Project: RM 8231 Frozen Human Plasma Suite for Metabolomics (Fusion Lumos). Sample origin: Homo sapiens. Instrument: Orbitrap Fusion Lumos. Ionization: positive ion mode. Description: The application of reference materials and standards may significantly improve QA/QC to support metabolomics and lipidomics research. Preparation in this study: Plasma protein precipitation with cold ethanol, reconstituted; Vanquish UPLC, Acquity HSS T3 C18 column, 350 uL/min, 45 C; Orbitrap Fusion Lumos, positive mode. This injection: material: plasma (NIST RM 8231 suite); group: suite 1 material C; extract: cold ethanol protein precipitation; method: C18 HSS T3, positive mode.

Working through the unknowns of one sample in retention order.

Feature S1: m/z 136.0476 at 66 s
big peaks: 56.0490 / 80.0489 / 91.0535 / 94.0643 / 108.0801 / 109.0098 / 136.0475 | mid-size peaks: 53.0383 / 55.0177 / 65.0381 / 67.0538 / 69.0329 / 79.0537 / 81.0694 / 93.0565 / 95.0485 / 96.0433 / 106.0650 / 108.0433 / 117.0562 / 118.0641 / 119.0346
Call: Ion formula probably C4H7N3NaO+. This ion alone may not settle the call.

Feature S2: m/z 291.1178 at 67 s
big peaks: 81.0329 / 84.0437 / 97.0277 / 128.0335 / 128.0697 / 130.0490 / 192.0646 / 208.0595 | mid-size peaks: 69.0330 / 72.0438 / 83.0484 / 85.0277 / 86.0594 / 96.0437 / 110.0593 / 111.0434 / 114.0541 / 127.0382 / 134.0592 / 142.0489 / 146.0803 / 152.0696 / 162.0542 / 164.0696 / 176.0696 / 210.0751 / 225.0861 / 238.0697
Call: Likely formula C11H18N2O7 ([M+H]+, ion C11H19N2O7+). Class: Carboxylic acids and derivatives.
Chance of each structure: Chrysopine, NC(=O)CCC1NCC2(OCC(O)C(O)C2O)OC1=O as [M+H]+ 0.23; NC(=O)CCC(NCC(=O)C(O)C(O)C(O)CO)C(=O)O as [M+H-H2O]+ 0.22; not listed 0.55

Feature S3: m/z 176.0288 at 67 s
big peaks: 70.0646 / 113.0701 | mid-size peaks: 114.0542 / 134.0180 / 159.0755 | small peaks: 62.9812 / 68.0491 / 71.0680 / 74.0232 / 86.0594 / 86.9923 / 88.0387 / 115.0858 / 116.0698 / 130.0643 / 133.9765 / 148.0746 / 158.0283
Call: No confident formula. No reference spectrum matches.

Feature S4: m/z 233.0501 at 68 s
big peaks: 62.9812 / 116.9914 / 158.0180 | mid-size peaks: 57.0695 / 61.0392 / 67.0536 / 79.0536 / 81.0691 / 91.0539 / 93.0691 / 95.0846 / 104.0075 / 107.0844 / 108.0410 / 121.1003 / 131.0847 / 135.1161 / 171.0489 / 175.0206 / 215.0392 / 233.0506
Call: Losses from the precursor: H2O to 215.0392, C2H5NO2 to 158.0180, C5H7NO3 to 104.0075. No confident formula. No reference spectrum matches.

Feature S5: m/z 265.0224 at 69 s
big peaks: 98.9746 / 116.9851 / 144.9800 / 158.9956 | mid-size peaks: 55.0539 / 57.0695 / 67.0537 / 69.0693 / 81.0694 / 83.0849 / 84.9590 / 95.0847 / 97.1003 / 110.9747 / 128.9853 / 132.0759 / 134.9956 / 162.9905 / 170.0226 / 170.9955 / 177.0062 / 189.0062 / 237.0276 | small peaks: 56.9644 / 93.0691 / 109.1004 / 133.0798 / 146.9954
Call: Reads as calcium adduct ion (CaC7H13O8+). A better scan would help confirm this.

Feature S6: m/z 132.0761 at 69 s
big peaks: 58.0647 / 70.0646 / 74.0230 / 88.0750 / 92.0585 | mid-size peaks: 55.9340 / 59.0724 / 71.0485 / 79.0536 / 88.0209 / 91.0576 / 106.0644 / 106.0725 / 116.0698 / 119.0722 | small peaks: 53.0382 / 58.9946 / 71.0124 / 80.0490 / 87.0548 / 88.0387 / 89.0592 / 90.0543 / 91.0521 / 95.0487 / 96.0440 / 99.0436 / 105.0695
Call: Composition C4H10N3O2+; not identified further. A better scan would help confirm this.

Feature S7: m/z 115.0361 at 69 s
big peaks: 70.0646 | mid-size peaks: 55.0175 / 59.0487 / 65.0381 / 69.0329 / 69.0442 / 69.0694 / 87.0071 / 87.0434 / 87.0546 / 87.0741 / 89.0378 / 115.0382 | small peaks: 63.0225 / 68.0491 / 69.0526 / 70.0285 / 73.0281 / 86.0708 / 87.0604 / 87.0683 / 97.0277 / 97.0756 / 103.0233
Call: Low-mass fragments fit 69.0442 C3H5N2+, 59.0487 C3H7O+. No confident formula. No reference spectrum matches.

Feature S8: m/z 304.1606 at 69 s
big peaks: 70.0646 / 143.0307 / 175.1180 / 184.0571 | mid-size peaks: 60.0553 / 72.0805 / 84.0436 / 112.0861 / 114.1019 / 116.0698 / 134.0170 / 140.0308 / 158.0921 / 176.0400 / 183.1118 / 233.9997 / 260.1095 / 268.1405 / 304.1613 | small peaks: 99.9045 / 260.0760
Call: Losses from the precursor: C5H7NO3 to 175.1180. [M+H]+ of C11H21N5O5; a weak lead is gamma-Glutamylarginine, N=C(N)NCCCC(NC(=O)CCC(N)C(=O)O)C(=O)O or something close to it. Class: Carboxylic acids and derivatives. A better scan would help confirm this.
Chance of each structure for C11H21N5O5 [M+H]+: gamma-Glutamylarginine, N=C(N)NCCCC(NC(=O)CCC(N)C(=O)O)C(=O)O 0.41; not listed 0.59

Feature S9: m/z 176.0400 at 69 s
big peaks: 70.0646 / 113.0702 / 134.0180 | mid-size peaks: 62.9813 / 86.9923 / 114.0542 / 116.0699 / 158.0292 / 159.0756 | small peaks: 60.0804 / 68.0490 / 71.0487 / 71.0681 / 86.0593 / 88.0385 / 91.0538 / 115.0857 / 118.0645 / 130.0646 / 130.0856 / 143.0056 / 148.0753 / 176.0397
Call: No confident formula. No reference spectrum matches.

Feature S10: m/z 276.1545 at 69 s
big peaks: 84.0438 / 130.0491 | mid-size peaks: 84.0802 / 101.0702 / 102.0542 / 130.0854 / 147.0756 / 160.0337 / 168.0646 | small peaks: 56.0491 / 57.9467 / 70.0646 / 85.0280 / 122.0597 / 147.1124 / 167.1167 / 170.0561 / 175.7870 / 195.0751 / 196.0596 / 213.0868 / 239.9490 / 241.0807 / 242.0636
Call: Ion formula probably C11H22N3O5+. Class: Carboxylic acids and derivatives.

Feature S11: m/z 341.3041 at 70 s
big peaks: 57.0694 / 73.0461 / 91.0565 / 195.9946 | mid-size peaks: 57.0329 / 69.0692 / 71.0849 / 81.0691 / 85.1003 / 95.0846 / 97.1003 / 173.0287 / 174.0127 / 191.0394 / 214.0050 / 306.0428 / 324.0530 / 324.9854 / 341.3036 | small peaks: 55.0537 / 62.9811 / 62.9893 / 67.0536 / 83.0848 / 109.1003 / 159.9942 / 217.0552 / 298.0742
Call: Ion formula probably C21H41O3+. Some main peaks are unassigned, so the spectrum may be mixed.

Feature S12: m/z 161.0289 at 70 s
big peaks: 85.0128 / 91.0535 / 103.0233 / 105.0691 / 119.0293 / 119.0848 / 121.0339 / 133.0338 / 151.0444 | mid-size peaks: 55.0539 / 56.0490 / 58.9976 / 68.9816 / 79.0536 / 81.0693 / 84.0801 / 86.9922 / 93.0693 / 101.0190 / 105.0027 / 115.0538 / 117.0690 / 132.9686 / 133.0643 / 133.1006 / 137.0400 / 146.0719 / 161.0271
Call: Losses from the precursor: CO to 133.0338. Low-mass fragments fit 115.0538 C9H7+. No confident formula. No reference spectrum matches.

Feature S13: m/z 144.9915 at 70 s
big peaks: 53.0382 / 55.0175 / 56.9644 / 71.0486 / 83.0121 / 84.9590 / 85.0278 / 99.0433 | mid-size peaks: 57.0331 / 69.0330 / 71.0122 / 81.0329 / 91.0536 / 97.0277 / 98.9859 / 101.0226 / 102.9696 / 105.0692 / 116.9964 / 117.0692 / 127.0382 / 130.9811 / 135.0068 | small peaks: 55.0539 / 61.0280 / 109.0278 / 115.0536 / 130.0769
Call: Losses from the precursor: CO to 116.9964, CH2O2 to 98.9859. Low-mass fragments fit 83.0121 C4H3O2+, 71.0122 C3H3O2+. No confident formula. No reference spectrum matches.

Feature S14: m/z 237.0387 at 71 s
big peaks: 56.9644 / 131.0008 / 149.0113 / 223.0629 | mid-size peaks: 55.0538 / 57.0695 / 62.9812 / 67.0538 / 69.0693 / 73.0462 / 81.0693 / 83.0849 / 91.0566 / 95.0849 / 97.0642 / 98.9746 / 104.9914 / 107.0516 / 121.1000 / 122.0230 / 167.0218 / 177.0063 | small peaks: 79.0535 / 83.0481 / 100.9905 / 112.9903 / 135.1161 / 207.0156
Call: Low-mass fragments fit 67.0538 C5H7+. No confident formula. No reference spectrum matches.

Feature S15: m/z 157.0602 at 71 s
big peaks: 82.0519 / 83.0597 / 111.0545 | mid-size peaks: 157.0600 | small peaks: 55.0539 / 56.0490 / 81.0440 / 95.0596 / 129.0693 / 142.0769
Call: Losses from the precursor: CH2O2 to 111.0545, C2H2O3 to 83.0597. Likely O=C(O)C(O)Cc1c[nH]cn1 (C6H8N2O3, [M+H]+). Class: Azoles.
Chance of each structure for C6H8N2O3 [M+H]+: O=C(O)C(O)Cc1c[nH]cn1 0.81; not listed 0.19

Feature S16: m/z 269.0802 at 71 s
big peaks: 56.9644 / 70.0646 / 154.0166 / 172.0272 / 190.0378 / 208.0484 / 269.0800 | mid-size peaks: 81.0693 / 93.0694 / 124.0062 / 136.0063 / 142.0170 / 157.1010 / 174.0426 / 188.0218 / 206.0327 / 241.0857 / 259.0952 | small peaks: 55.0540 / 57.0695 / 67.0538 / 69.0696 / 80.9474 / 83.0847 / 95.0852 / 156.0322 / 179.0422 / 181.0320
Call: Reads as calcium adduct ion (CaC10H17N2O4+).

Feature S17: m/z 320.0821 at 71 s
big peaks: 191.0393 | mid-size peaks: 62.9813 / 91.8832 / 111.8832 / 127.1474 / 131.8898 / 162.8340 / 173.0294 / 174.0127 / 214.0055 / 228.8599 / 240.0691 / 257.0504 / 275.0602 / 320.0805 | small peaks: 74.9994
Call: Losses from the precursor: CH3NO to 275.0602, C5H7NO3 to 191.0393. No confident formula. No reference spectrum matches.

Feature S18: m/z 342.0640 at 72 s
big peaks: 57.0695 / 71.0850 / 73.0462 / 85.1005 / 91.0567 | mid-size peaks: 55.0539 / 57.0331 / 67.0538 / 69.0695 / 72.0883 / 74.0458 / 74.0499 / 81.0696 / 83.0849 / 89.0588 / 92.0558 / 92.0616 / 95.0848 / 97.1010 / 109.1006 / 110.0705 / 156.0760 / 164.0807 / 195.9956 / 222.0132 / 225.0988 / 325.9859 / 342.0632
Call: Low-mass fragments fit 95.0848 C7H11+, 85.1005 C6H13+, 71.0850 C5H11+, 57.0695 C4H9+, 57.0331 C3H5O+. No confident formula. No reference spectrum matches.

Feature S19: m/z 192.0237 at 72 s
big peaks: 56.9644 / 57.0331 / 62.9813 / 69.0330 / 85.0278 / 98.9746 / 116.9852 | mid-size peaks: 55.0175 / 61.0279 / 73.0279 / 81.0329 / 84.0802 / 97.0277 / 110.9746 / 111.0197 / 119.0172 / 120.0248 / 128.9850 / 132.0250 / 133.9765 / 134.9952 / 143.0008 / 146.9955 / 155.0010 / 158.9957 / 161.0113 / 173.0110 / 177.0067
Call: Losses from the precursor: C5H7NO3 to 62.9813. No confident formula. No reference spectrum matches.
